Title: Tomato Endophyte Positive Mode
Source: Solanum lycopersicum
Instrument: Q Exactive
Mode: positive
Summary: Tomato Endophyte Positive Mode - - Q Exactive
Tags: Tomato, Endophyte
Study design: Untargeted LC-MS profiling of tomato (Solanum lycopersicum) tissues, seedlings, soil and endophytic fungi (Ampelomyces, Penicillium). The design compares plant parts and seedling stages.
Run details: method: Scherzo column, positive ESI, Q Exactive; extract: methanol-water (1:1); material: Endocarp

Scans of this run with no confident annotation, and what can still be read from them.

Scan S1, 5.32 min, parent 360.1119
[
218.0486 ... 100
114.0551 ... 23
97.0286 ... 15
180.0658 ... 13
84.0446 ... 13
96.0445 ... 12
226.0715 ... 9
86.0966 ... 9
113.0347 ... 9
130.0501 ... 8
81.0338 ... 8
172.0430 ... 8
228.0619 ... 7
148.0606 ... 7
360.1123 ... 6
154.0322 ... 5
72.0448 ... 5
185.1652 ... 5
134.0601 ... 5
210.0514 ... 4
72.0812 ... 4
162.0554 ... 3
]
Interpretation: Small ions: 130.0501 C5H8NO3+, 114.0551 C5H8NO2+, 113.0347 C4H5N2O2+, 97.0286 C5H5O2+, 96.0445 C5H6NO+, 86.0966 C5H12N+, 84.0446 C4H6NO+, 81.0338 C5H5O+.

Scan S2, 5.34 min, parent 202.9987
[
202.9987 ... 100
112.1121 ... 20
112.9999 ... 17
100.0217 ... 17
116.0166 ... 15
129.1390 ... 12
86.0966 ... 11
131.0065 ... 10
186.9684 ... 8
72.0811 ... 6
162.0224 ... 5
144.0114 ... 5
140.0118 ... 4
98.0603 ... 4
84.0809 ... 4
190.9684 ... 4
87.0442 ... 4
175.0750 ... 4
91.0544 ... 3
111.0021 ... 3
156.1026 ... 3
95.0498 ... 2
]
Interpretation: No annotation.

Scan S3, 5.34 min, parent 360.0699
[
218.0487 ... 100
180.0658 ... 54 C9H10NO3+
84.0446 ... 54 C4H6NO+
97.0286 ... 53 C5H5O2+
226.0714 ... 38
130.0501 ... 36 C5H8NO3+
114.0551 ... 35 C5H8NO2+
81.0337 ... 27 C5H5O+
148.0606 ... 24 C5H10NO4+
96.0445 ... 22 C5H6NO+
134.0602 ... 20 C8H8NO+
360.0695 ... 19 C10H19NO11P+ (precursor)
86.0966 ... 16 C5H12N+
162.0552 ... 14 C9H8NO2+
208.0607 ... 14
102.0551 ... 13 C4H8NO2+
244.0819 ... 13
314.0631 ... 11 C9H17NO9P+
216.0871 ... 10 C9H14NO5+
85.0286 ... 10 C4H5O2+
98.9843 ... 10 H4O4P+
198.0762 ... 9 C9H12NO4+
]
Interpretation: C10H19NO11P+; most likely C10H18NO11P as [M+H]+. No structure assigned. (p = 0.73).
Possible structures for C10H18NO11P [M+H]+ (probability): O=C(O)CCC(NCC(=O)C(O)C(O)COP(=O)(O)O)C(=O)O (in silico): 11% | NC(CCC(=O)O)C(=O)C(=O)C(O)C(O)C(O)COP(=O)(O)O: 3% | none of these: 86%

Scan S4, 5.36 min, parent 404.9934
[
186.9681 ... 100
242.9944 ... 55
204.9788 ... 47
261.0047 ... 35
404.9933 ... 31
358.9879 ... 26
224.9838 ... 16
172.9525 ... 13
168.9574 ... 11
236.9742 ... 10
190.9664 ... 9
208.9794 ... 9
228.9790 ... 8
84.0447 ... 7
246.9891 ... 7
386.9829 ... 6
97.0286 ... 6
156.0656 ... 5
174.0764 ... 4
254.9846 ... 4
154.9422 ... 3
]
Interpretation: Reads as inorganic or metal-containing ion. (p = 0.65)

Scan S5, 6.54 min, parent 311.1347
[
311.1339 ... 100 C13H19N4O5+ (precursor)
206.0815 ... 83 C11H12NO3+
130.0977 ... 61 C5H12N3O+
70.0655 ... 38 C4H8N+
276.0977 ... 21 C13H14N3O4+
252.0871 ... 15 C12H14NO5+
116.0707 ... 11 C5H10NO2+
220.0975 ... 10 C12H14NO3+
158.0929 ... 8 C6H12N3O2+
136.0394 ... 7 C7H6NO2+
87.0792 ... 6
130.1230 ... 6 C7H16NO+
71.0495 ... 6 C4H7O+
293.1239 ... 5 C13H17N4O4+
188.0710 ... 5 C11H10NO2+
112.0869 ... 4 C5H10N3+
208.0968 ... 4 C11H14NO3+
233.0917 ... 4 C12H13N2O3+
113.0710 ... 4 C5H9N2O+
86.0713 ... 4 C3H8N3+
266.1029 ... 3
166.0497 ... 3 C8H8NO3+
]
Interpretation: C13H19N4O5+; most likely C13H18N4O5 as [M+H]+. No structure assigned. Class: Carboxylic acids and derivatives. (p = 0.75)

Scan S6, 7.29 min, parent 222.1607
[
222.1607 ... 100 C12H20N3O+ (precursor)
125.0712 ... 41 C6H9N2O+
81.0450 ... 37 C4H5N2+
107.0606 ... 23 C6H7N2+
119.0494 ... 20 C8H7O+
178.1229 ... 13 C11H16NO+
135.0443 ... 11
95.0606 ... 11 C5H7N2+
91.0544 ... 10 C7H7+
163.0394 ... 9
124.0873 ... 8 C6H10N3+
119.0163 ... 7
86.0966 ... 5 C5H12N+
70.0655 ... 4 C4H8N+
197.1034 ... 3
86.9902 ... 3
72.0812 ... 3 C4H10N+
118.0416 ... 3
84.0810 ... 2 C5H10N+
205.0904 ... 2
214.1303 ... 1
133.0649 ... 1
]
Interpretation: Ion formula probably C12H20N3O+. This ion alone may not settle the call. (p = 0.84)

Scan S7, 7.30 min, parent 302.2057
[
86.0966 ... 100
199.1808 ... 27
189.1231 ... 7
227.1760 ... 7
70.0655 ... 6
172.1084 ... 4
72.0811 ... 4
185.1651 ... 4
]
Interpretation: Small ions: 86.0966 C5H12N+, 70.0655 C4H8N+. Often a marker: 86.0966 (leucine or isoleucine immonium); isomers are possible.

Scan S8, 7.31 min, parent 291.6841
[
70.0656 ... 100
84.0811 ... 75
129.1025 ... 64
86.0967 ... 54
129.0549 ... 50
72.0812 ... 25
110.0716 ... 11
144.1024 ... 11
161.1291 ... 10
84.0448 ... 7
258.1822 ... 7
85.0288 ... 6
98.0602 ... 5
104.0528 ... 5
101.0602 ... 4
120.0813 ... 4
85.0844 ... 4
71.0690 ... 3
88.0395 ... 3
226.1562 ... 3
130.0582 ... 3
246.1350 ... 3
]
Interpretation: Small ions: 86.0967 C5H12N+, 85.0288 C4H5O2+, 84.0811 C5H10N+, 84.0448 C4H6NO+, 72.0812 C4H10N+, 70.0656 C4H8N+. Often a marker: 86.0967 (leucine or isoleucine immonium), 84.0811 (lysine or pipecolate immonium), 70.0656 (proline immonium); isomers are possible.

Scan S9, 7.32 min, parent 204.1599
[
204.1598 ... 100 C10H22NO3+ (precursor)
114.0552 ... 43
120.0810 ... 41 C8H10N+
84.0810 ... 40 C5H10N+
168.1386 ... 38 C10H18NO+
126.0552 ... 38
84.0447 ... 37 C4H6NO+
142.1593 ... 36 C9H20N+
110.0715 ... 31
186.1493 ... 28 C10H20NO2+
138.0552 ... 27
97.0286 ... 26 C5H5O2+
109.1013 ... 26 C8H13+
96.0445 ... 25 C5H6NO+
70.0655 ... 20 C4H8N+
86.0966 ... 17 C5H12N+
133.0287 ... 16
81.0702 ... 15 C6H9+
133.1013 ... 15 C10H13+
85.0286 ... 14 C4H5O2+
129.1024 ... 12
112.1122 ... 11 C7H14N+
]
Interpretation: C10H22NO3+; most likely C10H21NO3 as [M+H]+. No structure assigned. (p = 0.95).
Possible structures for C10H21NO3 [M+H]+ (probability): NCCCCCCCC(O)CC(=O)O (in silico): 17% | 3-(aminomethyl)-8-hydroxy-5-methyloctanoic acid, CC(CCCO)CC(CN)CC(=O)O: 4% | none of these: 79%

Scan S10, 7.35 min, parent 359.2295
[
86.0967 ... 100 C5H12N+
147.0767 ... 67 C5H11N2O3+
185.1652 ... 48 C10H21N2O+
72.0812 ... 37 C4H10N+
102.0552 ... 24 C4H8NO2+
213.1602 ... 20 C11H21N2O2+
70.0655 ... 20 C4H8N+
84.0810 ... 9 C5H10N+
129.1025 ... 8 C6H13N2O+
246.1445 ... 7 C10H20N3O4+
87.0555 ... 7 C3H7N2O+
88.0395 ... 6 C3H6NO2+
130.0500 ... 5 C5H8NO3+
84.0447 ... 3
110.0715 ... 3
]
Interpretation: Tentatively Leu-Val-Gln, CC(C)CC(N)C(=O)NC(C(=O)NC(CCC(N)=O)C(=O)O)C(C)C or a related isomer (C16H30N4O5, [M+H]+). Class: Polypeptides. (p = 0.51)

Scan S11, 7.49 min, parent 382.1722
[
220.1184 ... 100 C9H18NO5+
90.0551 ... 62 C3H8NO2+
202.1075 ... 27 C9H16NO4+
184.0970 ... 17 C9H14NO3+
116.0344 ... 10 C4H6NO3+
124.0759 ... 8 C7H10NO+
99.0805 ... 7 C6H11O+
110.0714 ... 6
98.0238 ... 5 C4H4NO2+
85.0286 ... 4 C4H5O2+
142.0864 ... 4 C7H12NO2+
85.0649 ... 4 C5H9O+
156.0768 ... 4
86.0966 ... 4
70.0655 ... 4
72.0447 ... 4
122.0271 ... 4
103.0755 ... 3
173.1286 ... 3
]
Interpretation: Tentatively CC(C)(COC1OC(CO)C(O)C(O)C1O)C(O)C(=O)NCCC(=O)O or a related isomer (C15H27NO10, [M+H]+). Class: Fatty Acyls. (p = 0.67).
Possible structures for C15H27NO10 [M+H]+ (probability): CC(C)(COC1OC(CO)C(O)C(O)C1O)C(O)C(=O)NCCC(=O)O: 23% | none of these: 77%

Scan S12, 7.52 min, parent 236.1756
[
148.0476 ... 100
95.0605 ... 96 C5H7N2+
147.0442 ... 52
112.0871 ... 50 C5H10N3+
86.0966 ... 44 C5H12N+
236.1758 ... 41 C13H22N3O+ (precursor)
72.0811 ... 29 C4H10N+
70.0655 ... 29 C4H8N+
219.1214 ... 21
84.0810 ... 18 C5H10N+
120.0527 ... 10
218.1657 ... 9 C13H20N3+
120.0809 ... 9 C8H10N+
144.1021 ... 8
119.0493 ... 8 C8H7O+
130.0865 ... 7
129.1024 ... 7 C6H13N2O+
147.1128 ... 7
89.1074 ... 7 C4H13N2+
185.1650 ... 6
161.1286 ... 6
110.0713 ... 5 C5H8N3+
]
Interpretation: C13H22N3O+; most likely C13H21N3O as [M+H]+. No structure assigned. (p = 0.83)

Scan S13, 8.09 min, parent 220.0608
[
131.0493 ... 100 C9H7O+
202.1228 ... 35
132.0526 ... 34
203.1262 ... 22
103.0543 ... 14 C8H7+
72.0811 ... 13
104.0576 ... 4
]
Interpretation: Ion formula probably C11H10NO4+. (p = 0.65)

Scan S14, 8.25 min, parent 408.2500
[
162.0222 ... 100
116.0166 ... 44
262.1108 ... 42
83.0857 ... 33 C6H11+
144.0116 ... 28
159.0840 ... 28
86.0966 ... 17 C5H12N+
84.0446 ... 14 C4H6NO+
333.1481 ... 14
279.1373 ... 13 C19H19O2+
136.0759 ... 9 C8H10NO+
120.0809 ... 9 C8H10N+
72.0811 ... 9 C4H10N+
185.1649 ... 9 C10H21N2O+
196.0970 ... 9 C10H14NO3+
179.0706 ... 5 C10H11O3+
86.9900 ... 5
130.0501 ... 5 C5H8NO3+
129.0659 ... 5 C5H9N2O2+
180.1019 ... 4
213.1602 ... 3
]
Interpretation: C21H34N3O5+; most likely C21H33N3O5 as [M+H]+. No structure assigned. Class: Polypeptides. A better scan would help confirm this. (p = 0.88)

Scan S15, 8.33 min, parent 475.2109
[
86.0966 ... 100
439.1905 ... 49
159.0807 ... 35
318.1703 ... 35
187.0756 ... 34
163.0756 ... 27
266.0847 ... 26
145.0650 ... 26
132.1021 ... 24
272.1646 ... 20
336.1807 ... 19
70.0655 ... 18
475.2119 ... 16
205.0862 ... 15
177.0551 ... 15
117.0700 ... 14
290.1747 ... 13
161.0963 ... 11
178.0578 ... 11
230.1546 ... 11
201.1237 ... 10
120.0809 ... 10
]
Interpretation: Precursor loses 2 H2O to 439.1905. Ranked ion formulas (unconfirmed): C21H35N2O8S+, score 0.83. If C21H35N2O8S+: fragments: 439.1905 C21H31N2O6S+, 336.1807 C18H26NO5+, 318.1703 C18H24NO4+, 290.1747 C17H24NO3+, 272.1646 C17H22NO2+, 266.0847 C13H16NO3S+, 230.1546 C15H20NO+, 205.0862 C12H13O3+, 201.1237 C9H17N2O3+, 187.0756 C12H11O2+, 177.0551 C10H9O3+, 163.0756 C10H11O2+, 161.0963 C11H13O+, 159.0807 C11H11O+, 145.0650 C10H9O+, 132.1021 C6H14NO2+, 120.0809 C8H10N+, 117.0700 C9H9+, 86.0966 C5H12N+, 70.0655 C4H8N+.

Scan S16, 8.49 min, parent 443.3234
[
86.0966 ... 100 C5H12N+
346.1562 ... 34
281.1555 ... 26
217.1551 ... 23 C10H21N2O3+
199.1807 ... 22 C11H23N2O+
227.1759 ... 22 C12H23N2O2+
263.1448 ... 20
280.1516 ... 12
345.1525 ... 12
262.1415 ... 10
72.0811 ... 6 C4H10N+
149.0747 ... 5
70.0655 ... 4 C4H8N+
]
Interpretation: C22H43N4O5+; most likely C22H42N4O5 as [M+H]+. No structure assigned. Class: Polypeptides. (p = 0.90)

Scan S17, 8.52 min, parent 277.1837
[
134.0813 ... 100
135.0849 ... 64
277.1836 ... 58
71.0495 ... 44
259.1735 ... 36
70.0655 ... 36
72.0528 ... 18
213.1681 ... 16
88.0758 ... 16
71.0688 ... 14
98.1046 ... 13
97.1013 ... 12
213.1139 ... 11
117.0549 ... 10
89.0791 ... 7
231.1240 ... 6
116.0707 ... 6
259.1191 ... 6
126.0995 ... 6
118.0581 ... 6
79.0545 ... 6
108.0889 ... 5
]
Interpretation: Ion formula probably C13H26NO5+. What was isolated is the M+1 isotope of that ion. (p = 0.69)

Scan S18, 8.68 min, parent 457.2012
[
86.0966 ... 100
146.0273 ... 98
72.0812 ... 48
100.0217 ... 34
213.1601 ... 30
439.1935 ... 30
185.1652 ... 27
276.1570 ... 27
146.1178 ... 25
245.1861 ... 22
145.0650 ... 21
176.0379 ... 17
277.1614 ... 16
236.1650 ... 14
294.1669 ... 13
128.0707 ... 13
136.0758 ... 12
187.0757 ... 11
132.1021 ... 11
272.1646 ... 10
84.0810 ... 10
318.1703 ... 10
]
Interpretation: Ranked ion formulas (unconfirmed): C21H33N2O7S+, score 0.74. The first would be C21H32N2O7S as [M+H]+. If C21H33N2O7S+: fragments: 318.1703 C18H24NO4+, 277.1614 C17H25OS+, 272.1646 C17H22NO2+, 245.1861 C12H25N2O3+, 236.1650 C14H22NO2+, 213.1601 C11H21N2O2+, 187.0757 C12H11O2+, 185.1652 C10H21N2O+, 176.0379 C6H10NO3S+, 146.1178 C7H16NO2+, 146.0273 C5H8NO2S+, 145.0650 C10H9O+, 136.0758 C8H10NO+, 132.1021 C6H14NO2+, 128.0707 C6H10NO2+, 100.0217 C4H6NS+, 86.0966 C5H12N+, 84.0810 C5H10N+, 72.0812 C4H10N+.

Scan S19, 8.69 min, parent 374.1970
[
243.1019 ... 100 C15H15O3+
195.0807 ... 27 C14H11O+
86.0966 ... 19 C5H12N+
87.0999 ... 7
200.1841 ... 4
212.0835 ... 4
243.0672 ... 4
213.0911 ... 3
199.1806 ... 3
]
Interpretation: Ion formula probably C21H28NO5+. (p = 0.76)

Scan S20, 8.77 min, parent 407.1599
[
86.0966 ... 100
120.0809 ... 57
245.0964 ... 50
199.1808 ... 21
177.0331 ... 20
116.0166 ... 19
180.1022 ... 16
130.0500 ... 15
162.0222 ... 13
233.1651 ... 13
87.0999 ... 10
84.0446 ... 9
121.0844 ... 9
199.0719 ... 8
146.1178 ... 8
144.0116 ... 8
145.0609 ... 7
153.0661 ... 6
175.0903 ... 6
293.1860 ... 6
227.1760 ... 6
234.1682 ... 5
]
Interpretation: Small ions: 153.0661 C7H9N2O2+, 146.1178 C7H16NO2+, 145.0609 C5H9N2O3+, 130.0500 C5H8NO3+, 120.0809 C8H10N+, 86.0966 C5H12N+, 84.0446 C4H6NO+. Often a marker: 120.0809 (phenylalanine immonium), 86.0966 (leucine or isoleucine immonium); isomers are possible. Ranked ion formulas (unconfirmed): C15H27N4O7S+, score 0.25.

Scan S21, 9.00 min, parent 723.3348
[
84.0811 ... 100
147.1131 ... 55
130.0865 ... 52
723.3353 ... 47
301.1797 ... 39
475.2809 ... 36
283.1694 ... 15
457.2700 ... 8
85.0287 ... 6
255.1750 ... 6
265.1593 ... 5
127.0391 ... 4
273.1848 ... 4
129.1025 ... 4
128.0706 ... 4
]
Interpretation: Ranked ion formulas (unconfirmed): C35H51N2O14+, score 0.66. The first would be C35H50N2O14 as [M+H]+. If C35H51N2O14+: fragment formulas: 475.2809 C26H39N2O6+, 457.2700 C26H37N2O5+, 301.1797 C19H25O3+, 283.1694 C19H23O2+, 273.1848 C18H25O2+, 265.1593 C19H21O+, 255.1750 C18H23O+, 147.1131 C6H15N2O2+, 130.0865 C6H12NO2+, 127.0391 C6H7O3+, 85.0287 C4H5O2+, 84.0811 C5H10N+.

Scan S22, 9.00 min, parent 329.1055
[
147.0807 ... 100 C10H11O+
83.0494 ... 94 C5H7O+
207.1021 ... 67 C12H15O3+
189.0914 ... 56 C12H13O2+
119.0858 ... 50 C9H11+
129.0701 ... 48 C10H9+
143.0858 ... 47 C11H11+
91.0544 ... 20 C7H7+
161.0965 ... 20 C11H13O+
105.0701 ... 20 C8H9+
329.1023 ... 17 C15H21O6S+ (precursor)
187.0428 ... 15 C8H11O3S+
117.0701 ... 11 C9H9+
128.0622 ... 11 C10H8+•
97.0109 ... 11 C5H5S+
171.0808 ... 10 C12H11O+
153.0702 ... 9 C12H9+
165.0913 ... 9 C10H13O2+
133.1014 ... 8 C10H13+
79.0546 ... 6 C6H7+
145.0650 ... 6 C10H9O+
141.0550 ... 5 C7H9O3+
]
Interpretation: C15H21O6S+; most likely C15H20O6S as [M+H]+. No structure assigned. (p = 0.78)
